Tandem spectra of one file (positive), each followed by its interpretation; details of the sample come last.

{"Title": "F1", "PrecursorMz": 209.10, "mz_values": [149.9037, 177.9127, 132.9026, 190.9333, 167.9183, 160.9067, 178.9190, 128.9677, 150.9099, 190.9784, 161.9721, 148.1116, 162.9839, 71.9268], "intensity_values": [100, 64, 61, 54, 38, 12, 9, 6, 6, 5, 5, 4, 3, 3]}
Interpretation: Likely inorganic or metal-containing ion. Confidence 0.80. Elutes at 230 s.

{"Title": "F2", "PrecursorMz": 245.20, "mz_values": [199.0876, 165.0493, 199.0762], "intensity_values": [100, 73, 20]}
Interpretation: Likely inorganic or metal-containing ion. A better scan would help confirm this. Confidence 0.78. Elutes at 230 s.

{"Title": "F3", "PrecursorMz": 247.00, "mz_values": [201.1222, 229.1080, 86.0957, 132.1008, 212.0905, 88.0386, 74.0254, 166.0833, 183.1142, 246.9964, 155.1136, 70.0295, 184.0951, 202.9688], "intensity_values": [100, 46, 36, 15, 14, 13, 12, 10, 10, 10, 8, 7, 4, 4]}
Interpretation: Likely inorganic or metal-containing ion. A better scan would help confirm this. Confidence 0.78. Elutes at 230 s.

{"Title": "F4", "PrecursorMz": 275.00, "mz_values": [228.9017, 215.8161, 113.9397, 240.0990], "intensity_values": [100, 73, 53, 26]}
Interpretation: Likely inorganic or metal-containing ion. A better scan would help confirm this. Confidence 0.78. Elutes at 230 s.

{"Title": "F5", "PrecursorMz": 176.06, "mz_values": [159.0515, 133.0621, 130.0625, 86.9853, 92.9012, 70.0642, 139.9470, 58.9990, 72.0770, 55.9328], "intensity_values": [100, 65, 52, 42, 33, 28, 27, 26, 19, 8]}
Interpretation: Likely inorganic or metal-containing ion. A better scan would help confirm this. Confidence 0.78. Elutes at 231 s.

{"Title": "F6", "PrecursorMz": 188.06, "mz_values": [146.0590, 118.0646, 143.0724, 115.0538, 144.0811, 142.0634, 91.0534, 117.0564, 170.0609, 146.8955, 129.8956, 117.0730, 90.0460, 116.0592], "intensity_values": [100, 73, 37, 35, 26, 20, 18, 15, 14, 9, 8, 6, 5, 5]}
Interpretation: Likely inorganic or metal-containing ion. A better scan would help confirm this. Confidence 0.78. Elutes at 231 s.

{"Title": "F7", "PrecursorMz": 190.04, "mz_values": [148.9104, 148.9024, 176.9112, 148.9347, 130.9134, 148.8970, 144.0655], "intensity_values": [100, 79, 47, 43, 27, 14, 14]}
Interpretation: Likely inorganic or metal-containing ion. A better scan would help confirm this. Confidence 0.78. Elutes at 231 s.

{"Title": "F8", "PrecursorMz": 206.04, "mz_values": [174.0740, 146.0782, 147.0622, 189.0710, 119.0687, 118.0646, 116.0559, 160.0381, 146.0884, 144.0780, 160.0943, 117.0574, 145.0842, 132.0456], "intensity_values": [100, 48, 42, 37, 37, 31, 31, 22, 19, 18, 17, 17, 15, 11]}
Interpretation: Likely siloxane background ion. A better scan would help confirm this. Confidence 0.93. Elutes at 231 s.

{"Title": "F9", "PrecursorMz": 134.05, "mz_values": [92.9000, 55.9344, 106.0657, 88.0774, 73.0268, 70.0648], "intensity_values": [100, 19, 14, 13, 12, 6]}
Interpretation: Likely inorganic or metal-containing ion. Confidence 0.80. Elutes at 231 s.

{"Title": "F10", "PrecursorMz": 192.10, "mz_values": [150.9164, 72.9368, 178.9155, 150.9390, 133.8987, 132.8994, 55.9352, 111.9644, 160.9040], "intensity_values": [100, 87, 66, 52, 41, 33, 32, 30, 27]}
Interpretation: Likely inorganic or metal-containing ion. A better scan would help confirm this. Confidence 0.78. The spectrum may be mixed. Elutes at 231 s.

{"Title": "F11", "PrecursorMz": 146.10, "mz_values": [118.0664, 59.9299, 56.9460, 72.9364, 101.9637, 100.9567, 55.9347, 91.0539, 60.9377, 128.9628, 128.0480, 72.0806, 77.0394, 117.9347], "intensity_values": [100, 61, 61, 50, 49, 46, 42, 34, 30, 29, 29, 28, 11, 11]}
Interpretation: Likely inorganic or metal-containing ion. A better scan would help confirm this. Confidence 0.78. Elutes at 232 s.

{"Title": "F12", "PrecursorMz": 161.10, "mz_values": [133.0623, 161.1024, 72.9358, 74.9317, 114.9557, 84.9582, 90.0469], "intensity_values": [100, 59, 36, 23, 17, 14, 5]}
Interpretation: Likely inorganic or metal-containing ion. A better scan would help confirm this. Confidence 0.78. Elutes at 232 s.

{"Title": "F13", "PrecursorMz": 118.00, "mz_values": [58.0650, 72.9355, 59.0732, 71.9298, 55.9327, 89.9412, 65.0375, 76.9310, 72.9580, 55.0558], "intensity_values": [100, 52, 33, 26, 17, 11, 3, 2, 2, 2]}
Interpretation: Likely inorganic or metal-containing ion. Confidence 0.80. Elutes at 232 s.

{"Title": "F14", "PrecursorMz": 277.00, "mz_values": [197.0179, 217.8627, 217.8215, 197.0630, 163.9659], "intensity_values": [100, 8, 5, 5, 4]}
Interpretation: Likely inorganic or metal-containing ion. A better scan would help confirm this. Confidence 0.78. Elutes at 232 s.

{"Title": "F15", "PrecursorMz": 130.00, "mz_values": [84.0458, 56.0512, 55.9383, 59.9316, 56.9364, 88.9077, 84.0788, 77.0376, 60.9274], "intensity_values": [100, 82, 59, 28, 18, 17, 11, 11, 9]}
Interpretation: Likely inorganic or metal-containing ion. A better scan would help confirm this. Confidence 0.78. Elutes at 232 s.

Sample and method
Source: Mus musculus
Instrument: ABI Sciex 5600 TripleTOF
Preparation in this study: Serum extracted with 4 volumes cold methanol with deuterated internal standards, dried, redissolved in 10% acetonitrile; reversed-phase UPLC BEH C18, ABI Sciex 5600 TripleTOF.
Treatment: none (chow diet)
Genotype: Ahr knockout (Ahr-/-)
Material: serum
Sample: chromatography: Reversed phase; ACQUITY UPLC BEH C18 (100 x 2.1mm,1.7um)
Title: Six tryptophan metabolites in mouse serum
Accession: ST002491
